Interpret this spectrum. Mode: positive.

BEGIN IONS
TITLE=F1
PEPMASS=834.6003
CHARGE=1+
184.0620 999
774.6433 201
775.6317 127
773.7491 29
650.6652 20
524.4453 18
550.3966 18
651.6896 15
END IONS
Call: Composition C48H85NO8P+; not identified further. A better scan would help confirm this. It comes off at 20.2 min.

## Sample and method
Source: Homo sapiens
Mass spectrometer: LTQ Velos ETD
Study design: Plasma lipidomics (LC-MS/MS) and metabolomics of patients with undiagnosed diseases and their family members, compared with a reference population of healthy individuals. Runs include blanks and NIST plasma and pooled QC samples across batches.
Method: LC-MS/MS lipidomics, positive mode
Clinical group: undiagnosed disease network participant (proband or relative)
Material: blood plasma
Project: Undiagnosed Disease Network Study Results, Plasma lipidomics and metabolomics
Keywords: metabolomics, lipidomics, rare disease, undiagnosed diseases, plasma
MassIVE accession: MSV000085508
